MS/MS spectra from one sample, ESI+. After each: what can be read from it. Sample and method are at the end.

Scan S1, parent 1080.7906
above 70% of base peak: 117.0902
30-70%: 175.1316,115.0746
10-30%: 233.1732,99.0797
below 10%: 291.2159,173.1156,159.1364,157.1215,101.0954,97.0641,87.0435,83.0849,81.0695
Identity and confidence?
[M+NH4]+ of C54H110O19; best candidate, uncertain: CC(O)COC(C)COC(C)COC(C)COC(C)COC(C)COC(C)COC(C)COC(C)COC(C)COC(C)COC(C)COC(C)COC(C)COC(C)COC(C)COC(C)COC(C)CO. (p = 0.64). Elutes at 10.9 min.
Annotated peaks: 87.0435 C4H7O2+ | 97.0641 C6H9O+ | 99.0797 C6H11O+ | 101.0954 C6H13O+ | 115.0746 C6H11O2+ | 117.0902 C6H13O2+ | 157.1215 C9H17O2+ | 175.1316 C9H19O3+ | 233.1732 C12H25O4+
Structure candidates for C54H110O19 [M+NH4]+, most likely first: 64% CC(O)COC(C)COC(C)COC(C)COC(C)COC(C)COC(C)COC(C)COC(C)COC(C)COC(C)COC(C)COC(C)COC(C)COC(C)COC(C)COC(C)COC(C)CO | 36% not listed

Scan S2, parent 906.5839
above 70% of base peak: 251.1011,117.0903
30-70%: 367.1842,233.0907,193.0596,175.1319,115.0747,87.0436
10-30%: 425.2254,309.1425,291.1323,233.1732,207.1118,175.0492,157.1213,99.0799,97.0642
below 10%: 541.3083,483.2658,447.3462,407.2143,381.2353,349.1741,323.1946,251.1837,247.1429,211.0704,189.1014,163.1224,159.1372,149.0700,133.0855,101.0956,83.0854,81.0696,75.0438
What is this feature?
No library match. Formula: undetermined. Low-mass fragments fit 157.1213 C9H17O2+, 117.0903 C6H13O2+, 115.0747 C6H11O2+, 101.0956 C6H13O+, 99.0799 C6H11O+, 97.0642 C6H9O+, 87.0436 C4H7O2+, 81.0696 C6H9+. Elutes at 10.9 min.

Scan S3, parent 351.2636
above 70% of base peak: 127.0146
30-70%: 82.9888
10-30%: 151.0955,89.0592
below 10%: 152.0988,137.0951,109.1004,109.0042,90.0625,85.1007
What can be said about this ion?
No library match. Ranked ion formulas (unconfirmed): C18H40O4P+ (84% of fragment height). Low-mass fragments fit 151.0955 C6H15O4+, 89.0592 C4H9O2+. Elutes at 10.8 min.

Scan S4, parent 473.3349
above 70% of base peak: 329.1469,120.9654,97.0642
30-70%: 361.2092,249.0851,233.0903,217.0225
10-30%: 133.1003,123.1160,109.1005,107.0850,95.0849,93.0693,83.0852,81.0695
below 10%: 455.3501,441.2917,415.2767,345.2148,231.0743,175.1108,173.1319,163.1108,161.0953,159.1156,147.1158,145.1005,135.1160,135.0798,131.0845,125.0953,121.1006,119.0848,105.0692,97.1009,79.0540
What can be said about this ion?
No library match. Formula: undetermined. Low-mass fragments fit 159.1156 C12H15+, 147.1158 C11H15+, 145.1005 C11H13+, 135.1160 C10H15+, 135.0798 C9H11O+, 133.1003 C10H13+, 131.0845 C10H11+, 125.0953 C8H13O+, 123.1160 C9H15+, 121.1006 C9H13+, 119.0848 C9H11+, 109.1005 C8H13+, 107.0850 C8H11+, 105.0692 C8H9+, 97.1009 C7H13+, 97.0642 C6H9O+, 95.0849 C7H11+, 93.0693 C7H9+, 83.0852 C6H11+, 81.0695 C6H9+, 79.0540 C6H7+. Elutes at 11.3 min.

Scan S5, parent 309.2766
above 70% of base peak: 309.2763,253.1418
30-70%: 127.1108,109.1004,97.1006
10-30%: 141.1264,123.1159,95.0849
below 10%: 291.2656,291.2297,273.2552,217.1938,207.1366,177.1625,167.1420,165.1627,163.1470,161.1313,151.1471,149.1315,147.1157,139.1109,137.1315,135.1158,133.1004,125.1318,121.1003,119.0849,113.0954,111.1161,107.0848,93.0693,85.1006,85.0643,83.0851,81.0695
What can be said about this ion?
The ion is C20H37O2+. (p = 1.00). Elutes at 10.9 min.
Annotated peaks: 81.0695 C6H9+ | 83.0851 C6H11+ | 95.0849 C7H11+ | 97.1006 C7H13+ | 107.0848 C8H11+ | 109.1004 C8H13+ | 121.1003 C9H13+ | 123.1159 C9H15+ | 127.1108 C8H15O+ | 135.1158 C10H15+ | 137.1315 C10H17+ | 141.1264 C9H17O+ | 149.1315 C11H17+ | 151.1471 C11H19+ | 163.1470 C12H19+ | 291.2656 C20H35O+ loss of H2O | 309.2763 C20H37O2+ (precursor)

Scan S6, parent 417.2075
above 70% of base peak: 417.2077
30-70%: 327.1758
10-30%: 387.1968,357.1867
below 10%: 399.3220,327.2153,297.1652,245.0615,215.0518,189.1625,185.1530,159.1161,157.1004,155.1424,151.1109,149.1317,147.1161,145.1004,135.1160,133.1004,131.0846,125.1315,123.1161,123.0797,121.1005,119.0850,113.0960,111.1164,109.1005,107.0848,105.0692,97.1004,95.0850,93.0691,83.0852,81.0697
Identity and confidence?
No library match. Ranked ion formulas (unconfirmed): C24H33O4S+ (96% of fragment height). Neutral losses: CH2O to 387.1968, C2H4O2 to 357.1867. Low-mass fragments fit 123.1161 C9H15+, 121.1005 C9H13+, 109.1005 C8H13+, 107.0848 C8H11+, 95.0850 C7H11+, 83.0852 C6H11+, 81.0697 C6H9+. Elutes at 11.5 min.

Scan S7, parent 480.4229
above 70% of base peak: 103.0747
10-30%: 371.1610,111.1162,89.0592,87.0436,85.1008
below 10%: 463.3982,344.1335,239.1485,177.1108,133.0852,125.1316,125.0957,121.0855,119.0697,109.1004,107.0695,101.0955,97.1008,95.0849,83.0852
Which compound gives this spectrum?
Ion formula probably C26H58NO6+. (p = 0.67). Elutes at 11.6 min.
Annotated peaks: 83.0852 C6H11+ | 85.1008 C6H13+ | 87.0436 C4H7O2+ | 95.0849 C7H11+ | 97.1008 C7H13+ | 103.0747 C5H11O2+ | 111.1162 C8H15+ | 121.0855 C5H13O3+ | 125.1316 C9H17+

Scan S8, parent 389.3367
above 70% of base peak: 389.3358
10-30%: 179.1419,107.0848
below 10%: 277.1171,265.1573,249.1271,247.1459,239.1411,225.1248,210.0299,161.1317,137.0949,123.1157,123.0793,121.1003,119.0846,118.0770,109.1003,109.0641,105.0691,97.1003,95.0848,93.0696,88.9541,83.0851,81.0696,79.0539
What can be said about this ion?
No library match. Formula: undetermined. Low-mass fragments fit 161.1317 C12H17+, 137.0949 C9H13O+, 123.1157 C9H15+, 123.0793 C8H11O+, 121.1003 C9H13+, 119.0846 C9H11+, 109.1003 C8H13+, 107.0848 C8H11+, 105.0691 C8H9+, 95.0848 C7H11+, 93.0696 C7H9+, 83.0851 C6H11+, 81.0696 C6H9+. Elutes at 11.9 min.

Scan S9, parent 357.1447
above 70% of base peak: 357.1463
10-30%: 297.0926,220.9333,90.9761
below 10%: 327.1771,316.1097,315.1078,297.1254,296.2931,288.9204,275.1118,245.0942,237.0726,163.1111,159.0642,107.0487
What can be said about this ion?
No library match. Formula: undetermined. Low-mass fragments fit 159.0642 C7H11O4+, 107.0487 C7H7O+. Elutes at 13.1 min.

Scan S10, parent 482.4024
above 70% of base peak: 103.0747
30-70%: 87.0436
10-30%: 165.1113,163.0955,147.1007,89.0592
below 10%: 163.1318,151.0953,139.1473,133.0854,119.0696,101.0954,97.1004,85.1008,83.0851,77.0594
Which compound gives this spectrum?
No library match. Formula: undetermined. Low-mass fragments fit 165.1113 C7H17O4+, 163.0955 C7H15O4+, 147.1007 C7H15O3+, 103.0747 C5H11O2+, 89.0592 C4H9O2+, 87.0436 C4H7O2+, 85.1008 C6H13+, 83.0851 C6H11+. Possible markers: 89.0592 (polyethylene glycol unit). Elutes at 11.2 min.

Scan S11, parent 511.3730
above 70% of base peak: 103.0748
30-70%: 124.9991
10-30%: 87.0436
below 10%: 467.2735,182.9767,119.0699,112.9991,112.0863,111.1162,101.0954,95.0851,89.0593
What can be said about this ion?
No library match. Ranked ion formulas (unconfirmed): C26H56O7P+ (73% of fragment height); C31H52NaO4+ (73% of fragment height). Low-mass fragments fit 103.0748 C5H11O2+, 87.0436 C4H7O2+. Elutes at 11.4 min.

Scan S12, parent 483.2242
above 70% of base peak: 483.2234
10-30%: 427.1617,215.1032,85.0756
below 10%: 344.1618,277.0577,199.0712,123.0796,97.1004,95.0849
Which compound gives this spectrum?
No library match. Formula: undetermined. Neutral losses: C4H8 to 427.1617. Low-mass fragments fit 123.0796 C8H11O+, 97.1004 C7H13+, 95.0849 C7H11+, 85.0756 C4H9N2+. Elutes at 11.8 min.

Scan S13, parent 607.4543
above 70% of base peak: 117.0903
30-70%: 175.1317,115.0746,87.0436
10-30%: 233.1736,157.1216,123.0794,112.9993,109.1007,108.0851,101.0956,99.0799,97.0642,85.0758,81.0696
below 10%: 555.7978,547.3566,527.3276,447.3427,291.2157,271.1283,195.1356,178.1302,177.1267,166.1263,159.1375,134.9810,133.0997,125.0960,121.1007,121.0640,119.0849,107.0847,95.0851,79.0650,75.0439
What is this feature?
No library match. Formula: undetermined. Low-mass fragments fit 157.1216 C9H17O2+, 133.0997 C10H13+, 123.0794 C8H11O+, 121.1007 C9H13+, 121.0640 C8H9O+, 119.0849 C9H11+, 117.0903 C6H13O2+, 115.0746 C6H11O2+, 109.1007 C8H13+, 107.0847 C8H11+, 101.0956 C6H13O+, 99.0799 C6H11O+, 97.0642 C6H9O+, 95.0851 C7H11+, 87.0436 C4H7O2+, 85.0758 C4H9N2+, 81.0696 C6H9+, 75.0439 C3H7O2+. Elutes at 11.2 min.

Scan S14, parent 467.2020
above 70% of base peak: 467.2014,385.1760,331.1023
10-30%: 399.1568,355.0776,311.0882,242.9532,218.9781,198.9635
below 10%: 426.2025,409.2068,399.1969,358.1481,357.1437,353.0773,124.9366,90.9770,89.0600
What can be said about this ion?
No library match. Ranked ion formulas (unconfirmed): C19H35N2O9S+ (68% of fragment height). Elutes at 13.1 min.

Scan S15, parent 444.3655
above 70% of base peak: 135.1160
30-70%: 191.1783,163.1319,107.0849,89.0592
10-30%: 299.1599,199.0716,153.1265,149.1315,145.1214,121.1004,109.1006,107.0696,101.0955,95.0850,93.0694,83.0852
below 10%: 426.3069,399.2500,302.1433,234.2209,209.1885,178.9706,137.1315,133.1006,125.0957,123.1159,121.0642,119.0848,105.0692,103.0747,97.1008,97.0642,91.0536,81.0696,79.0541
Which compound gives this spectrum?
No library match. Ranked ion formulas (unconfirmed): C25H50NO5+ (89% of fragment height). Assuming C25H50NO5+: fragment formulas: 209.1885 C14H25O+, 191.1783 C14H23+, 163.1319 C8H19O3+, 153.1265 C10H17O+, 149.1315 C11H17+, 145.1214 C8H17O2+, 137.1315 C10H17+, 135.1160 C10H15+, 125.0957 C8H13O+, 123.1159 C9H15+, 121.1004 C9H13+, 119.0848 C9H11+, 109.1006 C8H13+, 107.0849 C8H11+, 107.0696 C4H11O3+, 105.0692 C8H9+, 103.0747 C5H11O2+, 101.0955 C6H13O+, 97.1008 C7H13+, 97.0642 C6H9O+, 95.0850 C7H11+, 93.0694 C7H9+, 91.0536 C7H7+, 83.0852 C6H11+, 81.0696 C6H9+. Elutes at 11.0 min.

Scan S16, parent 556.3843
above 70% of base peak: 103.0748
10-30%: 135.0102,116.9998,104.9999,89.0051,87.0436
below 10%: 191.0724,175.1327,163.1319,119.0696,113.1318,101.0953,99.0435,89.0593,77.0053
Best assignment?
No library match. Ranked ion formulas (unconfirmed): C27H58NO8S+ (97% of fragment height). Low-mass fragments fit 103.0748 C5H11O2+, 99.0435 C5H7O2+, 87.0436 C4H7O2+. Elutes at 11.3 min.

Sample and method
Source given for the study: environmental samples
Acquired on: Q Exactive
Sample: setting: BEAST 2018 mesocosm experiment; bloom: 2; time: time point B; material: sea spray aerosol
Project: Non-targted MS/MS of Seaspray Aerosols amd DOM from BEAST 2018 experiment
